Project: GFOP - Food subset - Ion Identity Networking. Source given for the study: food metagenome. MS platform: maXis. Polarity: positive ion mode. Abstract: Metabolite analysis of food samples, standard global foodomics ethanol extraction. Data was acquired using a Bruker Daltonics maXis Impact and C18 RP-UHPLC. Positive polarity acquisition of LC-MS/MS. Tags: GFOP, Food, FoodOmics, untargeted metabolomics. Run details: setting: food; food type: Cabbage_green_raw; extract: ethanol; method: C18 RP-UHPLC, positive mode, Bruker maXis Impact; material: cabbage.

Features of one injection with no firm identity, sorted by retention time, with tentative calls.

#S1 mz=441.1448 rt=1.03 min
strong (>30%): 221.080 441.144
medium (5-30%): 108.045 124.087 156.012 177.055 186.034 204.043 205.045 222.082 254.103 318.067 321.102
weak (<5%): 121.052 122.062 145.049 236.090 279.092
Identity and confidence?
Likely Cc1cc(C)nc(NS(=O)(=O)c2ccc(NC3OC(CO)C(O)C(O)C3O)cc2)n1 (C18H24N4O7S, [M+H]+). Class: Benzene and substituted derivatives. A better scan would help confirm this.
Possible structures for C18H24N4O7S [M+H]+ (probability): Cc1cc(C)nc(NS(=O)(=O)c2ccc(NC3OC(CO)C(O)C(O)C3O)cc2)n1 72% | something else 28%
Assigned peaks: 441.144 C18H25N4O7S+ (precursor) | 254.103 C12H16NO5+ | 221.080 C12H13O4+ | 177.055 C10H9O3+ | 156.012 C6H6NO2S+ | 124.087 C6H10N3+ | 108.045 C6H6NO+

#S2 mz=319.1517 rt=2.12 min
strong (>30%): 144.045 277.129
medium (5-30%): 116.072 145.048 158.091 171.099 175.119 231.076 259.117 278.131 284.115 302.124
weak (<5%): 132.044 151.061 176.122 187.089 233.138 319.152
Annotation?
Tentative composition C14H19N6O3+. A better scan would help confirm this.
Assigned peaks: 319.152 C14H19N6O3+ (precursor) | 302.124 C14H16N5O3+ | 284.115 C14H14N5O2+ | 277.129 C13H17N4O3+ | 231.076 C12H11N2O3+ | 175.119 C6H15N4O2+ | 144.045 C9H6NO+

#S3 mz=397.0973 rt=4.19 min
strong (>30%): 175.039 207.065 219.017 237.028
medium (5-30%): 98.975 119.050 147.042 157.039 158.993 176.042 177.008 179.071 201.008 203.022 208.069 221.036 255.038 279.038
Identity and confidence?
Likely metal adduct ion.

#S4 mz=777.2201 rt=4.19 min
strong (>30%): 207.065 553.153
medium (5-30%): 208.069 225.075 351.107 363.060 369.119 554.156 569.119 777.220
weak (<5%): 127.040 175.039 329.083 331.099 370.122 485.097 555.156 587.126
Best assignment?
Tentatively COc1cc(C=CC(=O)OC2OC(COC3OC(CO)C(O)C(O)C3O)C(OC(=O)C=Cc3cc(OC)c(O)c(OC)c3)C(O)C2O)cc(OC)c1O or a related isomer (C34H42O19, [M+Na]+). Class: Cinnamic acids and derivatives.
Possible structures for C34H42O19 [M+Na]+ (probability): 1,2-Disinapoylgentiobiose, COc1cc(C=CC(=O)OC2OC(COC3OC(CO)C(O)C(O)C3O)C(O)C(O)C2OC(=O)C=Cc2cc(OC)c(O)c(OC)c2)cc(OC)c1O 21% | Sibiricose A4, COc1cc(C=CC(=O)OC2C(CO)OC(OC3(CO)OC(CO)C(O)C3OC(=O)C=Cc3cc(OC)c(O)c(OC)c3)C(O)C2O)cc(OC)c1O 7% | COc1cc(C=CC(=O)OCC2OC(OCC3OC(OC(=O)C=Cc4cc(OC)c(O)c(OC)c4)C(O)C(O)C3O)C(O)C(O)C2O)cc(OC)c1O 6% | COc1cc(C=CC(=O)OC2OC(COC3OC(CO)C(O)C(O)C3O)C(OC(=O)C=Cc3cc(OC)c(O)c(OC)c3)C(O)C2O)cc(OC)c1O 4% | 3',6-Disinapoylsucrose, COc1cc(C=CC(=O)OCC2OC(OC3(CO)OC(CO)C(O)C3OC(=O)C=Cc3cc(OC)c(O)c(OC)c3)C(O)C(O)C2O)cc(OC)c1O 4% | something else 58%
Assigned peaks: 777.220 C34H42NaO19+ (precursor) | 485.097 C13H25O19+ | 369.119 C17H21O9+ | 351.107 C17H19O8+ | 225.075 C11H13O5+ | 207.065 C11H11O4+ | 175.039 C10H7O3+ | 127.040 C6H7O3+

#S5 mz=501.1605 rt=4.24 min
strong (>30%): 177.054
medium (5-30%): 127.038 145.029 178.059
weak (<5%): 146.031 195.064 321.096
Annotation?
Likely formula C22H30O14 ([M+H-H2O]+, ion C22H29O13+). Class: Cinnamic acids and derivatives.
Possible structures for C22H30O14 [M+H-H2O]+ (probability): Sibiricose A5, COc1cc(C=CC(=O)OC2C(O)C(CO)OC2(CO)OC2OC(CO)C(O)C(O)C2O)ccc1O 8% | Arillatose B, COc1cc(C=CC(=O)OCC2OC(OC3(CO)OC(CO)C(O)C3O)C(O)C(O)C2O)ccc1O 6% | something else 86%
Assigned peaks: 177.054 C10H9O3+ | 145.029 C9H5O2+

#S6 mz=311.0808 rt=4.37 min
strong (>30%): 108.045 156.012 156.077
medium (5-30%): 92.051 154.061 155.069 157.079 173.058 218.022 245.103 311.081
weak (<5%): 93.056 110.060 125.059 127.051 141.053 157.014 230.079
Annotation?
Likely Sulfadimethoxine, COc1cc(NS(=O)(=O)c2ccc(N)cc2)nc(OC)n1 (C12H14N4O4S, [M+H]+). Class: Benzene and substituted derivatives.
Possible structures for C12H14N4O4S [M+H]+ (probability): Sulfadimethoxine, COc1cc(NS(=O)(=O)c2ccc(N)cc2)nc(OC)n1 79% | sulphamoprine, COc1cc(OC)nc(NS(=O)(=O)c2ccc(N)cc2)n1 9% | Sulfadoxine, COc1ncnc(NS(=O)(=O)c2ccc(N)cc2)c1OC 5% | something else 7%
Assigned peaks: 311.081 C12H15N4O4S+ (precursor) | 245.103 C12H13N4O2+ | 218.022 C6H8N3O4S+ | 156.077 C6H10N3O2+ | 156.012 C6H6NO2S+ | 154.061 C6H8N3O2+ | 108.045 C6H6NO+

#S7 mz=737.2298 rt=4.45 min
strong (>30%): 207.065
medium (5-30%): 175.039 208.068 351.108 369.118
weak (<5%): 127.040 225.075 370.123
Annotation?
Likely formula C34H42O19 ([M+H-H2O]+, ion C34H41O18+). Class: Cinnamic acids and derivatives.
Possible structures for C34H42O19 [M+H-H2O]+ (probability): 1,2-Disinapoylgentiobiose, COc1cc(C=CC(=O)OC2OC(COC3OC(CO)C(O)C(O)C3O)C(O)C(O)C2OC(=O)C=Cc2cc(OC)c(O)c(OC)c2)cc(OC)c1O 6% | 3',6-Disinapoylsucrose, COc1cc(C=CC(=O)OCC2OC(OC3(CO)OC(CO)C(O)C3OC(=O)C=Cc3cc(OC)c(O)c(OC)c3)C(O)C(O)C2O)cc(OC)c1O 6% | COc1cc(C=CC(=O)OCC2OC(CO)(OC3OC(CO)C(O)C(OC(=O)C=Cc4cc(OC)c(O)c(OC)c4)C3O)C(O)C2O)cc(OC)c1O 3% | something else 85%
Assigned peaks: 369.118 C17H21O9+ | 351.108 C17H19O8+ | 207.065 C11H11O4+ | 175.039 C10H7O3+

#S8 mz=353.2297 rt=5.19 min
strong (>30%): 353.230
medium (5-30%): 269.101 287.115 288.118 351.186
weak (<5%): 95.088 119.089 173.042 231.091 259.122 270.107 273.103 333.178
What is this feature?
Tentative composition C18H34NaO5+. A better scan would help confirm this.

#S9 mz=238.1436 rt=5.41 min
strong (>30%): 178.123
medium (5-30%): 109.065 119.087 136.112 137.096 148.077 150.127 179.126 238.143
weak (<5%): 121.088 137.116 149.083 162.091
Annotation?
Likely formula C13H19NO3 ([M+H]+, ion C13H20NO3+).
Assigned peaks: 238.143 C13H20NO3+ (precursor) | 178.123 C11H16NO+ | 150.127 C10H16N+ | 137.096 C9H13O+ | 136.112 C9H14N+ | 119.087 C9H11+ | 109.065 C7H9O+

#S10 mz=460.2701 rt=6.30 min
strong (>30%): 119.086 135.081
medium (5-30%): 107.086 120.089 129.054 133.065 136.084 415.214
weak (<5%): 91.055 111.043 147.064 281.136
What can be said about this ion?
Small ions: 135.081 C9H11O+, 119.086 C9H11+, 107.086 C8H11+. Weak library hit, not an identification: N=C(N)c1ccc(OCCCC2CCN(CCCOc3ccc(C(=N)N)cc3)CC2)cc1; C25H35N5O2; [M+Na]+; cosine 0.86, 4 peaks.

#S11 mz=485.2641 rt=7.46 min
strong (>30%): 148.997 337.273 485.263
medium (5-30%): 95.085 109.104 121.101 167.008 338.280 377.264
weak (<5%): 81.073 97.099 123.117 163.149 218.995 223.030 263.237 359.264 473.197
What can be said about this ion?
Tentatively CCCCCC=CCC=CCCCCCCCC(=O)OCC(O)COP(=O)(O)OCC or a related isomer (C23H43O7P, [M+Na]+). Class: Glycerophospholipids.
Possible structures for C23H43O7P [M+Na]+ (probability): CCCCCC=CCC=CCCCCCCCC(=O)OCC(O)COP(=O)(O)OCC 35% | CCCCCC=CCC=CCCCCCCCC(=O)OCC(O)COP(=O)(OC)OC (in silico) 7% | something else 58%
Assigned peaks: 485.263 C23H43NaO7P+ (precursor) | 337.273 C21H37O3+ | 167.008 C2H9NaO5P+ | 148.997 C2H7NaO4P+ | 121.101 C9H13+ | 95.085 C7H11+

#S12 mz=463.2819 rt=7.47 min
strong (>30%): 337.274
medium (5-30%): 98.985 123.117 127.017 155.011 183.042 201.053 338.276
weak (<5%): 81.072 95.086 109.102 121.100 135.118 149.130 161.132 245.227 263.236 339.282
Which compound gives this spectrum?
Tentatively CCCCCC=CCC=CCCCCCCCC(=O)OCC(O)COP(=O)(O)OCC or a related isomer (C23H43O7P, [M+H]+). Class: Glycerophospholipids.
Possible structures for C23H43O7P [M+H]+ (probability): CCCCCC=CCC=CCCCCCCCC(=O)OCC(O)COP(=O)(O)OCC 41% | CCCCCC=CCC=CCCCCCCCC(=O)OC(CO)COP(=O)(O)OCC (in silico) 5% | something else 54%
Assigned peaks: 337.274 C21H37O3+ | 201.053 C5H14O6P+ | 183.042 C5H12O5P+ | 155.011 C3H8O5P+ | 123.117 C9H15+ | 98.985 H4O4P+

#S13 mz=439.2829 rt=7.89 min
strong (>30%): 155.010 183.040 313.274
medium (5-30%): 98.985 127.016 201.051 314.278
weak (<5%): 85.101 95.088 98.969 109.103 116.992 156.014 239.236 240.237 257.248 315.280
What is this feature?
Tentatively CCCCCCCCCCCCCCCC(=O)OCC(O)COP(=O)(O)OCC or a related isomer (C21H43O7P, [M+H]+). Class: Glycerophospholipids.
Possible structures for C21H43O7P [M+H]+ (probability): CCCCCCCCCCCCCCCC(=O)OCC(O)COP(=O)(O)OCC 69% | CCCCCCCCCCCCCCCC(=O)OCC(O)COP(=O)(OC)OC 7% | something else 24%
Assigned peaks: 313.274 C19H37O3+ | 239.236 C16H31O+ | 155.010 C3H8O5P+ | 127.016 C2H8O4P+ | 98.985 H4O4P+

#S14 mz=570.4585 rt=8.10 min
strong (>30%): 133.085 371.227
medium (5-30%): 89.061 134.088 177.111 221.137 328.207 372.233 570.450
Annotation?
The ion is C29H64NO9+. A better scan would help confirm this.

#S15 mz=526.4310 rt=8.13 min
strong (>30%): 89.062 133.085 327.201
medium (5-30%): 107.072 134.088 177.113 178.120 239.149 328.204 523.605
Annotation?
The ion is C27H60NO8+. A better scan would help confirm this.
